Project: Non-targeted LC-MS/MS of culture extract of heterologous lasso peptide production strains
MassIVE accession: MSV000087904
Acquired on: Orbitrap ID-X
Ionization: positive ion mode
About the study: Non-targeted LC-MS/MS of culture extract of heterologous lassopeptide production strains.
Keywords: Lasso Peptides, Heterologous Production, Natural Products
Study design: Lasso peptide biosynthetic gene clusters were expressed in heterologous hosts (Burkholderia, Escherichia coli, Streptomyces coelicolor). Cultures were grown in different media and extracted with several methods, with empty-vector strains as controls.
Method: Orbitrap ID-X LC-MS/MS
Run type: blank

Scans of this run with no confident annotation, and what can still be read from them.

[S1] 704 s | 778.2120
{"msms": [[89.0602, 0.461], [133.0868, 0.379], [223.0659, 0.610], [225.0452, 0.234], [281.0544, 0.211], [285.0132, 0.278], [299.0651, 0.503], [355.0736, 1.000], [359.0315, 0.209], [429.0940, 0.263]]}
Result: Fragments with one fitting formula: 89.0602 C4H9O2+. Commonly read as 89.0602 (polyethylene glycol unit), though other structures fit.

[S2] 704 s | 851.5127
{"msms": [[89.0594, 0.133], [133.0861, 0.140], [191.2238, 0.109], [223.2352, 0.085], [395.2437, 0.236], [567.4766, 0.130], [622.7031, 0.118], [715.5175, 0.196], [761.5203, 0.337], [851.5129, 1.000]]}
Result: Fragments with one fitting formula: 89.0594 C4H9O2+. Commonly read as 89.0594 (polyethylene glycol unit), though other structures fit.

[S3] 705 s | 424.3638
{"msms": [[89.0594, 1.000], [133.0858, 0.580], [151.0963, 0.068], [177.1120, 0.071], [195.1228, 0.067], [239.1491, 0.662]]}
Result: Likely Laureth-5, CCCCCCCCCCCCOCCOCCOCCOCCOCCO or a close isomer (C22H46O6, [M+NH4]+). Estimated probability 0.78.
Assigned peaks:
m/z 151.0963 C6H15O4+
m/z 195.1228 C8H19O5+
m/z 239.1491 C10H23O6+ loss of C12H27N
Ranked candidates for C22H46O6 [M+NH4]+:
Laureth-5, CCCCCCCCCCCCOCCOCCOCCOCCOCCO, p=0.24
CCCCCCCCCCC(C)OCCOCCOCCOCCOCCO, p=0.17
CCCCCCCCCC(CC)OCCOCCOCCOCCOCCO, p=0.09
CCCCCCCC(CCCC)OCCOCCOCCOCCOCCO, p=0.04
not listed, p=0.46

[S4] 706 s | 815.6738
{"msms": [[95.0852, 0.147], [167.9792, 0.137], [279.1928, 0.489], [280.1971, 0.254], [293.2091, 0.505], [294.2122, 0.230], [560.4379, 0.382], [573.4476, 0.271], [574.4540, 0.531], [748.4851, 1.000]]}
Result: Ion formula C49H92NaO7+; adduct and structure open. Another ion of the same compound would help confirm this.

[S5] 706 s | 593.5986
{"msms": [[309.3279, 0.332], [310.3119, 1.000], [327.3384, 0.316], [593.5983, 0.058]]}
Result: Ion formula probably C38H77N2O2+. The call may need more than this one scan.

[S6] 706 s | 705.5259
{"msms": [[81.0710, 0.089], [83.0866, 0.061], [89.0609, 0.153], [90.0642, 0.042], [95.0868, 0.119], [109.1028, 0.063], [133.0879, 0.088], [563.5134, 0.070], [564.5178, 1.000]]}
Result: Ion formula probably C38H75NO8P+. The selected precursor is its M+1 isotope peak.

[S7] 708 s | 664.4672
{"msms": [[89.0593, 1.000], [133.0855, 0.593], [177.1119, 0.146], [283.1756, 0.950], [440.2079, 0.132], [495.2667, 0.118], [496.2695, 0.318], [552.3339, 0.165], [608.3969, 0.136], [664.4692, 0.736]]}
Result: Fragments with one fitting formula: 89.0593 C4H9O2+. Commonly read as 89.0593 (polyethylene glycol unit), though other structures fit.

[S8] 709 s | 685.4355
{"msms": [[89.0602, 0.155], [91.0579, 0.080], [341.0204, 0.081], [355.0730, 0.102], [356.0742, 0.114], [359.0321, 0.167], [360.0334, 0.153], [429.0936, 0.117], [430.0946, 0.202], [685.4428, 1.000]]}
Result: Likely siloxane background ion. Estimated probability 0.95.

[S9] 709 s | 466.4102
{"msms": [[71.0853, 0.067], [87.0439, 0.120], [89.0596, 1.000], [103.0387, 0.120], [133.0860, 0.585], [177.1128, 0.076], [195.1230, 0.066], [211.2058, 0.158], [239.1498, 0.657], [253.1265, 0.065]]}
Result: [M+NH4]+ of C25H52O6; a weak lead is CCCCCCCCCCCCCCCOCCOCCOCCOCCOCCO or something close to it. Estimated probability 0.52.
Assigned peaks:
m/z 71.0853 C5H11+
m/z 87.0439 C4H7O2+
m/z 103.0387 C4H7O3+
m/z 195.1230 C8H19O5+
m/z 211.2058 C14H27O+
Ranked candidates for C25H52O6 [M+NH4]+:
CCCCCCCCCCCCCCCOCCOCCOCCOCCOCCO, p=0.52
not listed, p=0.48

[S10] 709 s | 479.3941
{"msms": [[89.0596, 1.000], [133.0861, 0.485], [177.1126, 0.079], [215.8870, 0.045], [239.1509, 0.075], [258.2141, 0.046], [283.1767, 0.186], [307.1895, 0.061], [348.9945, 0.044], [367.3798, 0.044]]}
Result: Ion formula probably C26H55O7+. Another ion of the same compound would help confirm this. Estimated probability 0.90.

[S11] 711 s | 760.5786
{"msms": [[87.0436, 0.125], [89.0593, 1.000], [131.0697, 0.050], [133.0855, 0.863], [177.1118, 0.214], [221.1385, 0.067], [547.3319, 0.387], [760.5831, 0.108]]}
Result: Ion C38H82NO13+, likely [M+NH4]+ of C38H78O13; structure open. Estimated probability 0.81.
Assigned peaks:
m/z 87.0436 C4H7O2+
m/z 89.0593 C4H9O2+
m/z 131.0697 C6H11O3+
m/z 221.1385 C10H21O5+
m/z 547.3319 C24H51O13+
m/z 760.5831 precursor
Ranked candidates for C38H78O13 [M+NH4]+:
CCCCCCCCCCCCCCOCCOCCOCCOCCOCCOCCOCCOCCOCCOCCOCCOCCO, p=0.36
CCCCCCCCCCCCC(C)OCCOCCOCCOCCOCCOCCOCCOCCOCCOCCOCCOCCO (in silico), p=0.03
not listed, p=0.61

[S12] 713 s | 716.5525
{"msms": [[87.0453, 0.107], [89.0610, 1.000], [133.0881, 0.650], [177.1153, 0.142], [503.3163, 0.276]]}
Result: Ion formula probably C36H78NO12+. This scan alone may not settle the call.

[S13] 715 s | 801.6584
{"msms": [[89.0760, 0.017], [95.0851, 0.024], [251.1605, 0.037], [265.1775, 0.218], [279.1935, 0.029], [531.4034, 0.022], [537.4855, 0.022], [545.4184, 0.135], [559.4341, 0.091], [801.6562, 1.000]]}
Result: Ion formula probably C48H90NaO7+.
Assigned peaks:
m/z 95.0851 C7H11+
m/z 251.1605 C13H24NaO3+
m/z 265.1775 C14H26NaO3+
m/z 279.1935 C15H28NaO3+
m/z 531.4034 C31H56NaO5+
m/z 545.4184 C32H58NaO5+
m/z 559.4341 C33H60NaO5+
m/z 801.6562 precursor

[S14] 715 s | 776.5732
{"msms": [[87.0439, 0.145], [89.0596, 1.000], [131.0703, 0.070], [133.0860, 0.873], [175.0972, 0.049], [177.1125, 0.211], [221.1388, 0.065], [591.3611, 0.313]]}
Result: Ion formula probably C38H82NO14+. Likely class: Organooxygen compounds. Estimated probability 0.50.
Assigned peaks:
m/z 87.0439 C4H7O2+
m/z 89.0596 C4H9O2+
m/z 131.0703 C6H11O3+
m/z 175.0972 C8H15O4+
m/z 221.1388 C10H21O5+
Ranked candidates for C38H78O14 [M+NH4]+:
CCCCCCCCCCCCOCCOCCOCCOCCOCCOCCOCCOCCOCCOCCOCCOCCOCCO, p=0.42
not listed, p=0.58

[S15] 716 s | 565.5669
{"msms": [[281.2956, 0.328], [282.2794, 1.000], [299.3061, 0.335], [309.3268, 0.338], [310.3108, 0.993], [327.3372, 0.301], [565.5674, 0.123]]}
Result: Likely N-[2-(hexadecanoylamino)ethyl]octadecanamide, CCCCCCCCCCCCCCCCCC(=O)NCCNC(=O)CCCCCCCCCCCCCCC or a close isomer (C36H72N2O2, [M+H]+). Likely class: Fatty Acyls. Estimated probability 0.73.
Assigned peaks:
m/z 281.2956 C18H37N2+
m/z 282.2794 C18H36NO+
m/z 299.3061 C18H39N2O+
m/z 309.3268 C20H41N2+
m/z 310.3108 C20H40NO+
m/z 327.3372 C20H43N2O+
m/z 565.5674 precursor
Ranked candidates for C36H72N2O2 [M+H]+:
N-[2-(hexadecanoylamino)ethyl]octadecanamide, CCCCCCCCCCCCCCCCCC(=O)NCCNC(=O)CCCCCCCCCCCCCCC, p=0.73
not listed, p=0.27

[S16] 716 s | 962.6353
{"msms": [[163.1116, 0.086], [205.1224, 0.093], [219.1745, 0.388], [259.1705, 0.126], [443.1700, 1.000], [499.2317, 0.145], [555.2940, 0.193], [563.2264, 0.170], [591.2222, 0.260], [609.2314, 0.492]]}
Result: Tentatively CC(C)(C)c1cc(CCC(=O)OCC(COC=O)(COC(=O)CCc2cc(C(C)(C)C)c(O)c(C(C)(C)C)c2)COC(=O)CCc2cc(C(C)(C)C)c(O)c(C(C)(C)C)c2)cc(C(C)(C)C)c1O (C57H84O11, [M+NH4]+). Estimated probability 0.59.
Assigned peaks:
m/z 163.1116 C11H15O+
m/z 205.1224 C13H17O2+
m/z 219.1745 C15H23O+
m/z 443.1700 C24H27O8+
m/z 499.2317 C28H35O8+
m/z 555.2940 C32H43O8+
m/z 563.2264 C32H35O9+
m/z 609.2314 C33H37O11+
Ranked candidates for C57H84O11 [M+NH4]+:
CC(C)(C)c1cc(CCC(=O)OCC(COC=O)(COC(=O)CCc2cc(C(C)(C)C)c(O)c(C(C)(C)C)c2)COC(=O)CCc2cc(C(C)(C)C)c(O)c(C(C)(C)C)c2)cc(C(C)(C)C)c1O, p=0.59
not listed, p=0.41

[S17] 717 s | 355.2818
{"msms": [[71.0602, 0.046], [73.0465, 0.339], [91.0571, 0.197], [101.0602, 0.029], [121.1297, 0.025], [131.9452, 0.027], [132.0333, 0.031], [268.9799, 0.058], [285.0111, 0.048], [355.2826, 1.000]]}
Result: Likely siloxane background ion. Estimated probability 0.95.

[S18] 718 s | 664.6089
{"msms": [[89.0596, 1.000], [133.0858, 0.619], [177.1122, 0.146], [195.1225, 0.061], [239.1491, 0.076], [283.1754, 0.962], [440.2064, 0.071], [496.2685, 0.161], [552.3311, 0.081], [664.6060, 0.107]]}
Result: Ion formula probably C38H82NO7+. Estimated probability 0.63.
Assigned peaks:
m/z 195.1225 C8H19O5+
m/z 239.1491 C10H23O6+
m/z 283.1754 C12H27O7+
m/z 664.6060 precursor
Ranked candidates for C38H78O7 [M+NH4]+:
CCCCCCCCCCCCCOCCOCCOCCOCCOCCOCCOCCCCCCCCCCCCC, p=0.13
CCCCCCCCCCCCCCCCCCCCCCCCCCOCCOCCOCCOCCOCCOCCO (in silico), p=0.06
not listed, p=0.81

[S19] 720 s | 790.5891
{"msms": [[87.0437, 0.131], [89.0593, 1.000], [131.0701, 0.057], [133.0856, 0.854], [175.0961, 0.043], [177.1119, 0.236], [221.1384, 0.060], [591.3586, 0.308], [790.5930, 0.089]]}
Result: Ion C39H84NO14+, likely [M+NH4]+ of C39H80O14; structure open. Estimated probability 0.77.
Assigned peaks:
m/z 87.0437 C4H7O2+
m/z 89.0593 C4H9O2+
m/z 131.0701 C6H11O3+
m/z 175.0961 C8H15O4+
m/z 221.1384 C10H21O5+
m/z 591.3586 C26H55O14+ loss of C13H29N
m/z 790.5930 precursor
Ranked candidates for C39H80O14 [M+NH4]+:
CCCCCCCCCCCCCOCCOCCOCCOCCOCCOCCOCCOCCOCCOCCOCCOCCOCCO, p=0.30
CCCCCCCCCCCC(C)OCCOCCOCCOCCOCCOCCOCCOCCOCCOCCOCCOCCOCCO (in silico), p=0.04
CC(C)CCCCCCCCCCOCCOCCOCCOCCOCCOCCOCCOCCOCCOCCOCCOCCOCCO, p=0.04
not listed, p=0.62

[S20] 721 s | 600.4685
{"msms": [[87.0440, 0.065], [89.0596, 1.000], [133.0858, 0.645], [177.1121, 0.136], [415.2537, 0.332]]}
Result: Likely Polidocanol, CCCCCCCCCCCCOCCOCCOCCOCCOCCOCCOCCOCCOCCO or a close isomer (C30H62O10, [M+NH4]+). Likely class: Organooxygen compounds. Estimated probability 0.86.
Assigned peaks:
m/z 87.0440 C4H7O2+
m/z 89.0596 C4H9O2+
m/z 415.2537 C18H39O10+ loss of C12H27N
Ranked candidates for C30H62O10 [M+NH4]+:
Polidocanol, CCCCCCCCCCCCOCCOCCOCCOCCOCCOCCOCCOCCOCCO, p=0.86
not listed, p=0.14

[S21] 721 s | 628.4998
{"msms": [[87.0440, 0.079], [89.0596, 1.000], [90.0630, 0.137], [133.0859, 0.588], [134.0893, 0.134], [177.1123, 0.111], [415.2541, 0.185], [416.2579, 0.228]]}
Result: Ion C32H70NO10+, likely [M+NH4]+ of C32H66O10; structure open. Estimated probability 0.80.
Assigned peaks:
m/z 87.0440 C4H7O2+
m/z 89.0596 C4H9O2+
m/z 415.2541 C18H39O10+
Ranked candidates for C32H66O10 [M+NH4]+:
CCCCCCCCCCCCCCOCCOCCOCCOCCOCCOCCOCCOCCOCCO, p=0.29
CCCCCCCCCCCCC(C)OCCOCCOCCOCCOCCOCCOCCOCCOCCO (in silico), p=0.04
not listed, p=0.67

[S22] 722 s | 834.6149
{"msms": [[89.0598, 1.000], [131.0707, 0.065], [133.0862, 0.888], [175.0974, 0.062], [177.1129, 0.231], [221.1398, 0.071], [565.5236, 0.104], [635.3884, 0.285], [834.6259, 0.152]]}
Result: Ion C41H88NO15+, likely [M+NH4]+ of C41H84O15; structure open. This scan alone may not settle the call. Estimated probability 0.75.
Assigned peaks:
m/z 89.0598 C4H9O2+
m/z 131.0707 C6H11O3+
Ranked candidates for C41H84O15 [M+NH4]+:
CCCCCCCCCCCCCOCCOCCOCCOCCOCCOCCOCCOCCOCCOCCOCCOCCOCCOCCO, p=0.35
CC(C)CCCCCCCCCCOCCOCCOCCOCCOCCOCCOCCOCCOCCOCCOCCOCCOCCOCCO, p=0.03
not listed, p=0.62

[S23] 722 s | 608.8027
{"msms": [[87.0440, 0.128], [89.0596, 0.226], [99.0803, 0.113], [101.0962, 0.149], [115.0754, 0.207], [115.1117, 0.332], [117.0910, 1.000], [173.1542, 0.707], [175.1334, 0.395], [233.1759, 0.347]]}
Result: Fragments with one fitting formula: 117.0910 C6H13O2+, 115.1117 C7H15O+, 115.0754 C6H11O2+, 101.0962 C6H13O+, 99.0803 C6H11O+, 89.0596 C4H9O2+, 87.0440 C4H7O2+. Commonly read as 89.0596 (polyethylene glycol unit), though other structures fit.

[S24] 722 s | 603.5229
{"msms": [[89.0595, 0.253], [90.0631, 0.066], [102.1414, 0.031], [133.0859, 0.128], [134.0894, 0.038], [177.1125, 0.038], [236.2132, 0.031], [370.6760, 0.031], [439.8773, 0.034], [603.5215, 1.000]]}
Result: Ion formula C36H72KN2O2+; adduct and structure open. Another ion of the same compound would help confirm this.

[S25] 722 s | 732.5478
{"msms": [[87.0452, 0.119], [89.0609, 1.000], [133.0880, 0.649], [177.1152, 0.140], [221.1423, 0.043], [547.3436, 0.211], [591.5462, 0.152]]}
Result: Ion formula probably C36H78NO13+. This scan alone may not settle the call.

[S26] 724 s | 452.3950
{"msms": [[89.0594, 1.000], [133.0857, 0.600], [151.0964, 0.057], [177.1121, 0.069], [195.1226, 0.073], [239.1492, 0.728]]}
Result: Likely CCCCCCCCCCCCCCOCCOCCOCCOCCOCCO or a close isomer (C24H50O6, [M+NH4]+). Estimated probability 0.75.
Assigned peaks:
m/z 151.0964 C6H15O4+
m/z 195.1226 C8H19O5+
m/z 239.1492 C10H23O6+
Ranked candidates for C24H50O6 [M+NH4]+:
CCCCCCCCCCCCCCOCCOCCOCCOCCOCCO, p=0.75
not listed, p=0.25

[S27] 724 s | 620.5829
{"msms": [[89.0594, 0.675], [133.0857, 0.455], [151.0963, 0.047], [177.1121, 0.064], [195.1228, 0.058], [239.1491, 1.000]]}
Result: Fragments with one fitting formula: 89.0594 C4H9O2+. Commonly read as 89.0594 (polyethylene glycol unit), though other structures fit.

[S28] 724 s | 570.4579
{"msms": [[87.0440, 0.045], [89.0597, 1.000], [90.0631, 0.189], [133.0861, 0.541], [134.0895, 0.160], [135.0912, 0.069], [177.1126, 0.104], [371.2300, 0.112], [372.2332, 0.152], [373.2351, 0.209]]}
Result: Ion formula probably C29H64NO9+. The call may need more than this one scan. Estimated probability 0.66.
Assigned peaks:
m/z 87.0440 C4H7O2+
m/z 89.0597 C4H9O2+

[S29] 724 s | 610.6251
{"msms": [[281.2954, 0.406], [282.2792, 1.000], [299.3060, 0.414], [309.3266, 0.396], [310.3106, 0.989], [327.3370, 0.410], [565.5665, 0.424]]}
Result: Ion formula probably C38H80N3O2+. Another ion of the same compound would help confirm this. Estimated probability 0.62.
Assigned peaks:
m/z 281.2954 C18H37N2+
m/z 282.2792 C18H36NO+
m/z 299.3060 C18H39N2O+
m/z 309.3266 C20H41N2+
m/z 310.3106 C20H40NO+
m/z 327.3370 C20H43N2O+
m/z 565.5665 C36H73N2O2+ loss of C2H7N

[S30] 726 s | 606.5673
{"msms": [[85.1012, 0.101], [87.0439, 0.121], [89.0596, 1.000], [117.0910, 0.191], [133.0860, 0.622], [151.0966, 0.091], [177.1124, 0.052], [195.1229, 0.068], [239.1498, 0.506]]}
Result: Ion formula probably C35H76NO6+. Estimated probability 0.67.
Assigned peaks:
m/z 85.1012 C6H13+
m/z 87.0439 C4H7O2+
m/z 117.0910 C6H13O2+
m/z 151.0966 C6H15O4+
m/z 195.1229 C8H19O5+
Ranked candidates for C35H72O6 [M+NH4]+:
CCCCCCCCCCCCCCCCCCCCCCCCCOCCOCCOCCOCCOCCO (in silico), p=0.17
not listed, p=0.83

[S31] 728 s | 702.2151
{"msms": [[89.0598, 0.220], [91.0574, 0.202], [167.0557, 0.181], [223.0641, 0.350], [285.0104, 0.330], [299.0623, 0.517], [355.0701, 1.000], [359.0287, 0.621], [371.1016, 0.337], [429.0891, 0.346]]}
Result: Likely siloxane background ion. Estimated probability 0.95.

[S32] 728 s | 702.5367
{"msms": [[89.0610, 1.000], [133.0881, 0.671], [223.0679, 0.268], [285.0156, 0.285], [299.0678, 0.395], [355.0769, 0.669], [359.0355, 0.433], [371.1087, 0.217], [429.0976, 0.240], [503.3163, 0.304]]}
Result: Ion formula C35H76NO12+; adduct and structure open. This scan alone may not settle the call.

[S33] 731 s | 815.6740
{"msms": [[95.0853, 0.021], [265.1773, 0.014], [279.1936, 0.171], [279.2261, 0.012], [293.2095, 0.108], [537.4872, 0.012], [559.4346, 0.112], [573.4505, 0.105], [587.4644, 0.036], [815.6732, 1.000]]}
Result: Fragments with one fitting formula: 95.0853 C7H11+.

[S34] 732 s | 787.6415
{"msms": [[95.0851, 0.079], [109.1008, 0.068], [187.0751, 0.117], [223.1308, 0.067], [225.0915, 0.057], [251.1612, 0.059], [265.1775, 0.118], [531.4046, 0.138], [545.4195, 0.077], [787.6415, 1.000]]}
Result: Fragments with one fitting formula: 109.1008 C8H13+, 95.0851 C7H11+.
